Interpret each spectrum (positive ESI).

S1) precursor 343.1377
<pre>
    181.0495 (I=100) [C9H9O4+]
    105.0330 (I=16) [C7H5O+]
    182.0528 (I=13)
    111.0456 (I=12)
    341.1929 (I=12)
    115.0521 (I=12)
    123.0039 (I=12)
    161.0542 (I=11)
    125.0563 (I=11)
    179.0864 (I=11) [C14H11+]
    225.0955 (I=11)
    110.0406 (I=11)
    138.0295 (I=10)
    140.0501 (I=9)
    108.0190 (I=9)
    199.0746 (I=9) [C13H11O2+]
    125.0210 (I=9)
    153.0504 (I=9)
    191.0887 (I=8)
    226.0811 (I=8)
    211.0849 (I=8)
    125.1018 (I=7)
    160.0809 (I=7)
    191.0633 (I=7)
    121.0253 (I=7)
    145.0997 (I=7)
    155.0831 (I=7)
    102.0510 (I=7)
</pre>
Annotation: Likely formula C16H22O8 ([M+H]+, ion C16H23O8+). A better scan would help confirm this. (p = 0.75). tR 3.1 min.

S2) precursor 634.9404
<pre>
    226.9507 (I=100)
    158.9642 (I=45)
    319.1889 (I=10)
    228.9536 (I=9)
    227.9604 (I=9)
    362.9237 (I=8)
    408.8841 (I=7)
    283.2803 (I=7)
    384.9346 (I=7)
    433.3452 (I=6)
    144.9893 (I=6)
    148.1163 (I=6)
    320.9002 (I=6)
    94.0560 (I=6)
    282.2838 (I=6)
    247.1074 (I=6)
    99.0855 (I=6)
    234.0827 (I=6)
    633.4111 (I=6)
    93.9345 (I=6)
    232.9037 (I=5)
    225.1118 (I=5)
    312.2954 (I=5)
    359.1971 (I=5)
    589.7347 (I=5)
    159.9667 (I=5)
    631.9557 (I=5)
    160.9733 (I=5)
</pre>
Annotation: Reads as inorganic or metal-containing ion. A better scan would help confirm this. (p = 0.63). tR 9.6 min.

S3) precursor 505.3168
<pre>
    193.1587 (I=100) [C13H21O+]
    135.1170 (I=68) [C10H15+]
    211.1694 (I=63) [C13H23O2+]
    109.1011 (I=60) [C8H13+]
    175.1484 (I=57) [C13H19+]
    151.1490 (I=26) [C11H19+]
    137.0963 (I=24) [C9H13O+]
    151.1126 (I=22) [C10H15O+]
    107.0851 (I=21) [C8H11+]
    119.0856 (I=21) [C9H11+]
    267.1552 (I=21)
    176.1500 (I=20)
    149.1306 (I=19)
    121.0990 (I=18)
    194.1620 (I=18)
    123.1171 (I=17) [C9H15+]
    123.0816 (I=16)
    133.1002 (I=15) [C10H13+]
    212.1739 (I=15)
    136.1188 (I=12)
    165.1657 (I=11)
    95.0845 (I=10)
    209.1531 (I=10) [C13H21O2+]
    120.0878 (I=10)
    134.1053 (I=8)
    93.0689 (I=8) [C7H9+]
    152.1125 (I=8)
    191.1416 (I=8)
</pre>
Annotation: Ion formula probably C29H45O7+. (p = 0.59). tR 3.3 min.

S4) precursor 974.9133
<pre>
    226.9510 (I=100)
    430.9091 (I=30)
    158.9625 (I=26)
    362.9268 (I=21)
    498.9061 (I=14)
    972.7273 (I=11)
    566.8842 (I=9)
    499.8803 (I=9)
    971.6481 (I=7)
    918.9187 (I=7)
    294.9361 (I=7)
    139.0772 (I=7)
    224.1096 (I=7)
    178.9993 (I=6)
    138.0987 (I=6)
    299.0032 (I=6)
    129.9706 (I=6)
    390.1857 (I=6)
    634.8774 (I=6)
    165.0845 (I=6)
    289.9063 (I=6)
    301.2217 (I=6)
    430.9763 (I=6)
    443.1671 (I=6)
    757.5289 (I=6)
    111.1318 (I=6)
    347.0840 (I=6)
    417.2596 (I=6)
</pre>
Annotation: Ion formula probably C62H120NO6+. Much of the strong signal is not assigned to this ion. tR 9.5 min.

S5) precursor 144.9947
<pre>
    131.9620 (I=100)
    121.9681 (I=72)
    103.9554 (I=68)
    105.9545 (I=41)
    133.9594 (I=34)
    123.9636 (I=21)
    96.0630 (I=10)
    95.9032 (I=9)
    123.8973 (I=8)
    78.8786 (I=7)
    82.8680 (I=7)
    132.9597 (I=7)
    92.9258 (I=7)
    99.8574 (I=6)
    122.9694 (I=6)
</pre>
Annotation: Reads as inorganic or metal-containing ion. (p = 0.80). tR 9.3 min.

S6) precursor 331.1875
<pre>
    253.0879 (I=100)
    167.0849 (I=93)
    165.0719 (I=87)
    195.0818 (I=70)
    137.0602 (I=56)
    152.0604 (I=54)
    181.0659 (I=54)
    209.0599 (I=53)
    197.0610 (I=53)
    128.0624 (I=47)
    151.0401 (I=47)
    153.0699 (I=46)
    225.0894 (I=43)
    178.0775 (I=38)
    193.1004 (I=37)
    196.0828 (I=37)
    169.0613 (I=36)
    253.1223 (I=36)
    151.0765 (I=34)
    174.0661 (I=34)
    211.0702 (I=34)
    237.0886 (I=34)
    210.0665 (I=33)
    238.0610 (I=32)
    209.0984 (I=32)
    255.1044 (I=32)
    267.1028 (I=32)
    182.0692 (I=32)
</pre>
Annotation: Ion formula probably C20H27O4+. A better scan would help confirm this. Much of the strong signal is not assigned to this ion. tR 3.6 min.

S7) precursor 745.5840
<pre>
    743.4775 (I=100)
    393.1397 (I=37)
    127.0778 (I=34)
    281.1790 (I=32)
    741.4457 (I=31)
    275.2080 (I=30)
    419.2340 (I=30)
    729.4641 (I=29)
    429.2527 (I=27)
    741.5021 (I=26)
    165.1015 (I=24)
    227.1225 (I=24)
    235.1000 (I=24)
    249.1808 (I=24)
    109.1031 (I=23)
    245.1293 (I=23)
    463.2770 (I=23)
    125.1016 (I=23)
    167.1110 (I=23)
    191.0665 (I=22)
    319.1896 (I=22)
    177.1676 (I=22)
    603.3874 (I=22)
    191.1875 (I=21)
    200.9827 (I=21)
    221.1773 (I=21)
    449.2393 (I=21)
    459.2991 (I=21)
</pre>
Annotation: Ion formula probably C41H82N2O7P+. tR 7.2 min.

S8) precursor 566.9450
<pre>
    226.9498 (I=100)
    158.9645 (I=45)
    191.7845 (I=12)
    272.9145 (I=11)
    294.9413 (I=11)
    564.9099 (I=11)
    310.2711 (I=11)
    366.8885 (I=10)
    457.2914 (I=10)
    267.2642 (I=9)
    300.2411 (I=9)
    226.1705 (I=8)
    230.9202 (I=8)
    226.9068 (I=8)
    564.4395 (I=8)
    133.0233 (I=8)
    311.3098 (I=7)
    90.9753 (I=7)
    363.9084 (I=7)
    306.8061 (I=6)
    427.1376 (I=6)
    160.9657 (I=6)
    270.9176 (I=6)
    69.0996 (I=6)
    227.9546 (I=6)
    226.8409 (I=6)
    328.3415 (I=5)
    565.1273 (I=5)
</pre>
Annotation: Reads as inorganic or metal-containing ion. (p = 0.65). tR 9.6 min.

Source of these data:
Source given for the study: LapTop
MS platform: maXis
Study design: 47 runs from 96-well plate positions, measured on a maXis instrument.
Dataset: LapTop v2
Repository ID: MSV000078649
